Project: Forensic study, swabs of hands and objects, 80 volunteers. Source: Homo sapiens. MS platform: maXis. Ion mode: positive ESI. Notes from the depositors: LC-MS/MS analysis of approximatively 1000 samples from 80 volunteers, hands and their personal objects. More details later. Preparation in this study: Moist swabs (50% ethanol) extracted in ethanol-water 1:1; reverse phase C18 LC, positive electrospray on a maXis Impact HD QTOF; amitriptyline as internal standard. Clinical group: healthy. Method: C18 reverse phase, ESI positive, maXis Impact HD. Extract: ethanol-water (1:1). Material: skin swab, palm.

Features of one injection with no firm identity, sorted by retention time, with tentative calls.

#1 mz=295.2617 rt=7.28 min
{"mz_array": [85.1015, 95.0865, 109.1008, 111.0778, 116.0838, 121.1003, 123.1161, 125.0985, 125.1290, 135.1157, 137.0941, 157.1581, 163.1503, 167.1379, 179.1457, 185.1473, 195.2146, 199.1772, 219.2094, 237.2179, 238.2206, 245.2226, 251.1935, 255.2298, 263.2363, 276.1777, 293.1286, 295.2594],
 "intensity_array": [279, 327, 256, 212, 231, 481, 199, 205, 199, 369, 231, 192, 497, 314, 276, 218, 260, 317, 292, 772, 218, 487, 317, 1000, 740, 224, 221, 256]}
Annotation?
Composition C19H35O2+; not identified further. Much of the strong signal is not assigned to this ion.

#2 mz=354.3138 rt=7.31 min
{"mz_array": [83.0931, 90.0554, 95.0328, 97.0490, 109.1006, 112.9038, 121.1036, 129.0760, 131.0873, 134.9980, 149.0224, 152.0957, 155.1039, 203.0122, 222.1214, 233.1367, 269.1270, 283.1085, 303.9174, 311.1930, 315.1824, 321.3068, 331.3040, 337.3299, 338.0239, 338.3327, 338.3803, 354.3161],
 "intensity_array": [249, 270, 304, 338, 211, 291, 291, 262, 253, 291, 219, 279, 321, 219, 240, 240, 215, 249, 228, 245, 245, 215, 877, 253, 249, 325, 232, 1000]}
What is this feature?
Small ions: 109.1006 C8H13+, 90.0554 C3H8NO2+.

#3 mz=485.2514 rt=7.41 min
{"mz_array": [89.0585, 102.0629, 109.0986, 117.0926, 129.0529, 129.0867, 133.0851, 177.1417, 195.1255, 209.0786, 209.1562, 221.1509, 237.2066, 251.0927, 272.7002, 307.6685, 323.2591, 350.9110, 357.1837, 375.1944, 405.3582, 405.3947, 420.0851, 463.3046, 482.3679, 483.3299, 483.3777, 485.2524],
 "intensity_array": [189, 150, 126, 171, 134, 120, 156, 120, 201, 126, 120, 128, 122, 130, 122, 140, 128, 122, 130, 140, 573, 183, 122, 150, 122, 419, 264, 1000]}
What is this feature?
Small ions: 89.0585 C4H9O2+.

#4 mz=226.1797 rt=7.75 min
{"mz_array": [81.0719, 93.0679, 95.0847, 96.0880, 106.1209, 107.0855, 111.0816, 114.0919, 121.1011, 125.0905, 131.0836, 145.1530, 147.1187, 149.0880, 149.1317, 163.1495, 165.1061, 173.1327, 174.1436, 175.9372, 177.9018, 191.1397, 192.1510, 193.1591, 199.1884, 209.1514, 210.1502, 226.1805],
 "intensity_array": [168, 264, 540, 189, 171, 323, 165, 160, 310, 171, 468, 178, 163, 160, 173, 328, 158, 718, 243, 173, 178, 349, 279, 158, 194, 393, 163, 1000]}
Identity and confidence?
Composition C13H24NO2+; not identified further.

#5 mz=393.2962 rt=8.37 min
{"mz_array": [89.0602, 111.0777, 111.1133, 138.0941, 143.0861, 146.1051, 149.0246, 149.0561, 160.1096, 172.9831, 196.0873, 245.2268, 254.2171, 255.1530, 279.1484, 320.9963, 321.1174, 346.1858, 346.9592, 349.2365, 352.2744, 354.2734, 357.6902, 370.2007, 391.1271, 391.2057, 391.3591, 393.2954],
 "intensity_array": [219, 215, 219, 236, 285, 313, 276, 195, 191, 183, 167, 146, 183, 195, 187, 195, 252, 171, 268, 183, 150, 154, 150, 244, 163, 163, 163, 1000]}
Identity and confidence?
Small ions: 143.0861 C11H11+, 89.0602 C4H9O2+.

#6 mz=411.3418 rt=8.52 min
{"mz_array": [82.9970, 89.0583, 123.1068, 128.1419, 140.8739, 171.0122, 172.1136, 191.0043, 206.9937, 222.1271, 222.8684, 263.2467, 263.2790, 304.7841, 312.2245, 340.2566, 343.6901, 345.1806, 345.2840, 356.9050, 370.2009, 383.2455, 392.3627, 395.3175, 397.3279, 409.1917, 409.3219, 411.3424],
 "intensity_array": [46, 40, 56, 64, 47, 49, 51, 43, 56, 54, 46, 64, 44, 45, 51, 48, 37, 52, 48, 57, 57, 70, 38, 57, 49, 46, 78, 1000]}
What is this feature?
Best ion formula, uncertain: C23H48NaO4+. Another ion of the same compound would help confirm this.
